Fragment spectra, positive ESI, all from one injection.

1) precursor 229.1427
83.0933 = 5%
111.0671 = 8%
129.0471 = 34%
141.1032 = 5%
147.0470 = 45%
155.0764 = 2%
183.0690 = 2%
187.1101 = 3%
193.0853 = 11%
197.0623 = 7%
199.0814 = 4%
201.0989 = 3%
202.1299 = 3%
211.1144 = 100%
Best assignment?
Best ion formula, uncertain: C12H21O4+. A better scan would help confirm this. Some main peaks are unassigned, so the spectrum may be mixed. Elutes at 618 s.

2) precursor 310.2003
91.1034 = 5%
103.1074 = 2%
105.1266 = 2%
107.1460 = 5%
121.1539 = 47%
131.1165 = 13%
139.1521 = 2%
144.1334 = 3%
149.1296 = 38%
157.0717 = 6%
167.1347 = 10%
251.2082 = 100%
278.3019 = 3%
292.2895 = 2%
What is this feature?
Best ion formula, uncertain: C15H29NNaO4+. Another ion of the same compound would help confirm this. Elutes at 620 s.

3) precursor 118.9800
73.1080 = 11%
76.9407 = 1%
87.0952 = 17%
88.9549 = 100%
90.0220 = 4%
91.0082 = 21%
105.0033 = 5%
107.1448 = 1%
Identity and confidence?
Reads as inorganic or metal-containing ion. A better scan would help confirm this. Confidence 0.78. Elutes at 619 s.

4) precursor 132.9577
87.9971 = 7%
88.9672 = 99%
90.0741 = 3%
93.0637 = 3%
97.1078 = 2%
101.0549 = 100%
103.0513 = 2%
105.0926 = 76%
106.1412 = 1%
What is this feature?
Reads as inorganic or metal-containing ion. A better scan would help confirm this. Confidence 0.71. Elutes at 617 s.

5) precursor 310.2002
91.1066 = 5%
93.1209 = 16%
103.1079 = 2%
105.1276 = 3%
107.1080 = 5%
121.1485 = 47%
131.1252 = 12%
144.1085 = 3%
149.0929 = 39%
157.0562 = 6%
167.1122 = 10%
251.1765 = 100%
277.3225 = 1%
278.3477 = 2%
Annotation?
Best ion formula, uncertain: C15H29NNaO4+. Another ion of the same compound would help confirm this. Some main peaks are unassigned, so the spectrum may be mixed. Elutes at 618 s.

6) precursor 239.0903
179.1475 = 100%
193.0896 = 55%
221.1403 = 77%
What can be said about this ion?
Best ion formula, uncertain: C12H15O5+. A better scan would help confirm this. Some main peaks are unassigned, so the spectrum may be mixed. Elutes at 620 s.

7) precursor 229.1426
85.0691 = 3%
111.0469 = 9%
129.0607 = 37%
141.1824 = 4%
147.0952 = 47%
183.2236 = 2%
185.0881 = 3%
187.1805 = 3%
193.1419 = 9%
197.1056 = 8%
201.0973 = 2%
202.1328 = 3%
211.1346 = 100% (C12H19O3+)
212.2326 = 3%
What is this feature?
Best ion formula, uncertain: C12H21O4+. A better scan would help confirm this. Confidence 0.73. Elutes at 619 s.

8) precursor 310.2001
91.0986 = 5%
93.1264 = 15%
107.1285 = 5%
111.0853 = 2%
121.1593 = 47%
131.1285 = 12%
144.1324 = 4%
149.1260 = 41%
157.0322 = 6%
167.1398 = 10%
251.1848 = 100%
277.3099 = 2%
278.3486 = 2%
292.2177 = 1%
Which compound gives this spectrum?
Best ion formula, uncertain: C15H29NNaO4+. Another ion of the same compound would help confirm this. Some main peaks are unassigned, so the spectrum may be mixed. Elutes at 619 s.

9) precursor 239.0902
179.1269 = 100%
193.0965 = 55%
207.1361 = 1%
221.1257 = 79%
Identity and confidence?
Best ion formula, uncertain: C12H15O5+. A better scan would help confirm this. Some main peaks are unassigned, so the spectrum may be mixed. Elutes at 619 s.

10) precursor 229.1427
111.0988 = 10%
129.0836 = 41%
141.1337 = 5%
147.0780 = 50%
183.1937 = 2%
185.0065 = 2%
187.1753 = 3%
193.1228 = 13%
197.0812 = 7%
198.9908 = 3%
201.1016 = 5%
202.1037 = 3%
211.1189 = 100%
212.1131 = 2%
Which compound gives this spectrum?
Best ion formula, uncertain: C12H21O4+. A better scan would help confirm this. Some main peaks are unassigned, so the spectrum may be mixed. Elutes at 617 s.

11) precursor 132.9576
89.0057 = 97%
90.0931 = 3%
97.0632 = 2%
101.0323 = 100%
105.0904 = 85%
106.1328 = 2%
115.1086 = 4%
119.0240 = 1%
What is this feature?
Reads as inorganic or metal-containing ion. A better scan would help confirm this. Confidence 0.78. Elutes at 618 s.

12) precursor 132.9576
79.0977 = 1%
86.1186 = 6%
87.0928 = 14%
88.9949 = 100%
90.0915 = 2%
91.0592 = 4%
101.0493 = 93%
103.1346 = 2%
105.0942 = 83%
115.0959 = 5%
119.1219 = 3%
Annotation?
Reads as inorganic or metal-containing ion. A better scan would help confirm this. Confidence 0.73. Elutes at 619 s.

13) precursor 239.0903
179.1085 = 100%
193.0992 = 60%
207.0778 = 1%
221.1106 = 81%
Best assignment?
Best ion formula, uncertain: C12H15O5+. A better scan would help confirm this. Some main peaks are unassigned, so the spectrum may be mixed. Elutes at 618 s.

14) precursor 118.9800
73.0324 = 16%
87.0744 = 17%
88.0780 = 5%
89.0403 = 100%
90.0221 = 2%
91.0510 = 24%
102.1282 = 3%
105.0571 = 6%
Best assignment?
Reads as inorganic or metal-containing ion. A better scan would help confirm this. Confidence 0.78. Elutes at 620 s.

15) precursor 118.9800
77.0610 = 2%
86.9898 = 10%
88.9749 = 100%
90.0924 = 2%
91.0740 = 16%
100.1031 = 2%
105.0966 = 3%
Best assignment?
Reads as inorganic or metal-containing ion. A better scan would help confirm this. Confidence 0.78. Elutes at 618 s.

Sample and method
Sample origin: Homo sapiens
Mass spectrometer: LTQ Orbitrap Velos (Thermo Scientific)
Material: maternal plasma
Project: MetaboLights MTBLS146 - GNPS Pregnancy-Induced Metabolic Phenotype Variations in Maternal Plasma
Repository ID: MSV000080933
